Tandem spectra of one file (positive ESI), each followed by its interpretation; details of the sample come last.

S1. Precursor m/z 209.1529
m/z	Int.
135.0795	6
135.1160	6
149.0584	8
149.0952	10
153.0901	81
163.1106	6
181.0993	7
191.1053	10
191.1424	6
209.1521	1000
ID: Ion C13H21O2+, likely [M+H]+ of C13H20O2; structure open. Eluted at 454 s.
Peak formulas, by exact mass: 135.0795 C9H11O+ (loss of C4H10O); 135.1160 C10H15+ (loss of C3H6O2); 149.0952 C10H13O+ (loss of C3H8O); 153.0901 C9H13O2+ (loss of C4H8); 163.1106 C11H15O+ (loss of C2H6O); 191.1424 C13H19O+ (loss of H2O); 209.1521 C13H21O2+ precursor

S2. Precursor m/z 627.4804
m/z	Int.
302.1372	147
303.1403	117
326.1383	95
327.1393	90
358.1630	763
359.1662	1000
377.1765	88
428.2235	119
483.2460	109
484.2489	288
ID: Ion formula probably C36H67O8+. This scan alone may not settle the call. Some main peaks are unassigned, so the spectrum may be mixed. Eluted at 459 s.

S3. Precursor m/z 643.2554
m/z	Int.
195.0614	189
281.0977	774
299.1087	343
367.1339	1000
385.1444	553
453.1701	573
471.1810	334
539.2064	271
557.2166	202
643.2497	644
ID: Likely CC(O)CC(=O)OC(C)CC(=O)OC(C)CC(=O)OC(C)CC(=O)OC(C)CC(=O)OC(C)CC(=O)OC(C)CC(=O)O (C28H44O15, [M+Na]+). Class: Carboxylic acids and derivatives. Eluted at 464 s.
Possible structures for C28H44O15 [M+Na]+ (probability): CC(O)CC(=O)OC(C)CC(=O)OC(C)CC(=O)OC(C)CC(=O)OC(C)CC(=O)OC(C)CC(=O)OC(C)CC(=O)O: 0.78; not listed: 0.22
Peak formulas, by exact mass: 195.0614 C8H12NaO4+; 281.0977 C12H18NaO6+; 299.1087 C12H20NaO7+; 367.1339 C16H24NaO8+; 385.1444 C16H26NaO9+; 453.1701 C20H30NaO10+ (loss of C8H14O5); 471.1810 C20H32NaO11+ (loss of C8H12O4); 539.2064 C24H36NaO12+ (loss of C4H8O3); 557.2166 C24H38NaO13+ (loss of C4H6O2); 643.2497 C28H44NaO15+ precursor

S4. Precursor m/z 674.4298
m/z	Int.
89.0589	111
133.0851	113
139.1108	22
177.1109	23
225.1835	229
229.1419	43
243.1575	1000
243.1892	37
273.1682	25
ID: Ion C31H64NO14+, likely [M+NH4]+ of C31H60O14; structure open. Eluted at 467 s.
Peak formulas, by exact mass: 89.0589 C4H9O2+; 133.0851 C6H13O3+; 225.1835 C14H25O2+; 229.1419 C12H21O4+; 243.1575 C13H23O4+

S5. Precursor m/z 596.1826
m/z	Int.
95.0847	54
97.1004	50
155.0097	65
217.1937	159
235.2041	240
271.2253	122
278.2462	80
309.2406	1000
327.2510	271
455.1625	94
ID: Small ions: 95.0847 C7H11+. Formula candidates: C22H35N3O14P+ (97% of fragment height). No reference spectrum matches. Eluted at 473 s.

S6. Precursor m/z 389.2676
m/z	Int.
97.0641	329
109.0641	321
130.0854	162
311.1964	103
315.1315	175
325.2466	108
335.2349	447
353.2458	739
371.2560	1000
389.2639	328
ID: [M+H]+ of C24H36O4; a weak lead is 12beta-Hydroxy-3-oxochol-4-en-24-oic Acid, CC(CCC(=O)O)C1CCC2C3CCC4=CC(=O)CCC4(C)C3CC(O)C12C or something close to it. Class: Steroids and steroid derivatives. Eluted at 491 s.
Possible structures for C24H36O4 [M+H]+ (probability): 12beta-Hydroxy-3-oxochol-4-en-24-oic Acid, CC(CCC(=O)O)C1CCC2C3CCC4=CC(=O)CCC4(C)C3CC(O)C12C: 0.34; 6beta-Hydroxy-3-oxochol-4-en-24-oic Acid, CC(CCC(=O)O)C1CCC2C3CC(O)C4=CC(=O)CCC4(C)C3CCC12C: 0.05; not listed: 0.61
Peak formulas, by exact mass: 97.0641 C6H9O+; 109.0641 C7H9O+; 335.2349 C24H31O+ (loss of 3 H2O); 353.2458 C24H33O2+ (loss of 2 H2O); 371.2560 C24H35O3+ (loss of H2O); 389.2639 C24H37O4+ precursor

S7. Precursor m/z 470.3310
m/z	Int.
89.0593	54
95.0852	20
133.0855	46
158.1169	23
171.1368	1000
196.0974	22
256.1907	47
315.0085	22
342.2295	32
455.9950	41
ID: Likely CCCCCCCC(=O)OCCOCCOCCOCCOCCOCCOCCO (C22H44O9, [M+NH4]+). Class: Fatty Acyls. Eluted at 493 s.
Possible structures for C22H44O9 [M+NH4]+ (probability): CCCCCCCC(=O)OCCOCCOCCOCCOCCOCCOCCO: 0.71; not listed: 0.29
Peak formulas, by exact mass: 89.0593 C4H9O2+ (*CCOCCO); 133.0855 C6H13O3+ (*CCOCCOCCO); 171.1368 C10H19O2+ (*CCOC(=O)CCCCCCC)

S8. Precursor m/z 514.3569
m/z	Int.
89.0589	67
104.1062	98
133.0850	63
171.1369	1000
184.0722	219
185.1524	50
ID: Tentatively CCCCCCCC(=O)OCCOCCOCCOCCOCCOCCOCCOCCO (C24H48O10, [M+NH4]+). Class: Fatty Acyls. Eluted at 495 s.
Possible structures for C24H48O10 [M+NH4]+ (probability): CCCCCCCC(=O)OCCOCCOCCOCCOCCOCCOCCOCCO: 0.65; not listed: 0.35
Peak formulas, by exact mass: 89.0589 C4H9O2+; 133.0850 C6H13O3+; 171.1369 C10H19O2+; 184.0722 C9H12O4+•; 185.1524 C11H21O2+

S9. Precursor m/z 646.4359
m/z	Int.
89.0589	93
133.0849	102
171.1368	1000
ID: Likely CCCCCCCC(=O)OCCOCCOCCOCCOCCOCCOCCOCCOCCOCCOCCO (C30H60O13, [M+NH4]+). Class: Fatty Acyls. Eluted at 498 s.
Possible structures for C30H60O13 [M+NH4]+ (probability): CCCCCCCC(=O)OCCOCCOCCOCCOCCOCCOCCOCCOCCOCCOCCO: 0.73; CCCCC(CC)C(=O)OCCOCCOCCOCCOCCOCCOCCOCCOCCOCCOCCO: 0.07; not listed: 0.20
Peak formulas, by exact mass: 89.0589 C4H9O2+ (*CCOCCO); 133.0849 C6H13O3+ (*CCOCCOCCO); 171.1368 C10H19O2+ (*CCOC(=O)CCCCCCC)

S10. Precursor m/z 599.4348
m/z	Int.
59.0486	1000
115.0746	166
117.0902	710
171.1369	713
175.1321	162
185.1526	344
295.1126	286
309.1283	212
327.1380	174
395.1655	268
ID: [M+H]+ of C30H62O11; probably PPG (10), CC(O)COC(C)COC(C)COC(C)COC(C)COC(C)COC(C)COC(C)COC(C)COC(C)CO or a near isomer. Class: Organooxygen compounds. Eluted at 503 s.
Possible structures for C30H62O11 [M+H]+ (probability): PPG (10), CC(O)COC(C)COC(C)COC(C)COC(C)COC(C)COC(C)COC(C)COC(C)COC(C)CO: 0.43; CC(O)COC(C)COC(C)COC(C)COC(C)COCC(C)OCC(C)OCC(C)OCC(C)OCC(C)O: 0.20; not listed: 0.37
Peak formulas, by exact mass: 59.0486 C3H7O+; 115.0746 C6H11O2+; 117.0902 C6H13O2+; 171.1369 C10H19O2+; 175.1321 C9H19O3+; 185.1526 C11H21O2+

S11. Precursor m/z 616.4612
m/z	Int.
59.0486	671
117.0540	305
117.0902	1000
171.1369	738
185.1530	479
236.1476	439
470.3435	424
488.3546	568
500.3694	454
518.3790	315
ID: Ion formula C30H66NO11+; adduct and structure open. Class: Organooxygen compounds. This scan alone may not settle the call. Eluted at 504 s.
Peak formulas, by exact mass: 59.0486 C3H7O+; 117.0540 C5H9O3+; 117.0902 C6H13O2+; 171.1369 C10H19O2+; 185.1530 C11H21O2+; 236.1476 C10H22NO5+

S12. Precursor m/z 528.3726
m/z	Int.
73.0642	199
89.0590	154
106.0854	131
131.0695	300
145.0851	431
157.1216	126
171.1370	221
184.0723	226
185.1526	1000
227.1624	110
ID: Ion C25H54NO10+, likely [M+NH4]+ of C25H50O10; structure open. This scan alone may not settle the call. Eluted at 505 s.
Peak formulas, by exact mass: 73.0642 C4H9O+; 89.0590 C4H9O2+; 131.0695 C6H11O3+; 145.0851 C7H13O3+; 157.1216 C9H17O2+; 171.1370 C10H19O2+; 184.0723 C9H12O4+•; 185.1526 C11H21O2+; 227.1624 C13H23O3+

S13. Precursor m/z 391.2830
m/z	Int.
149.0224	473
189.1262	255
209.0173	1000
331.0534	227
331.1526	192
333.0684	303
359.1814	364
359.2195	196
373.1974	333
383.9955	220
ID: Ion C24H39O4+, likely [M+H]+ of C24H38O4; structure open. Eluted at 506 s.

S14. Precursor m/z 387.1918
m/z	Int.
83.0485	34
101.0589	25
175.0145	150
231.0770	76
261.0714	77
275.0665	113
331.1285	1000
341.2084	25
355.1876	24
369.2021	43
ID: Mass differences fit C4H8 to 331.1285. Formula candidates: C19H32O6P+ (62% of fragment height). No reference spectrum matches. Eluted at 507 s.

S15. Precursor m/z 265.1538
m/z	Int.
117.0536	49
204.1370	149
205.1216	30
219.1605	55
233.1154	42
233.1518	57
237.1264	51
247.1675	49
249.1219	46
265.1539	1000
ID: Ion formula probably C14H21N2O3+. This scan alone may not settle the call. Eluted at 512 s.

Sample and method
Source given for the study: environmental samples
Instrument: LTQ Orbitrap Elite
Material: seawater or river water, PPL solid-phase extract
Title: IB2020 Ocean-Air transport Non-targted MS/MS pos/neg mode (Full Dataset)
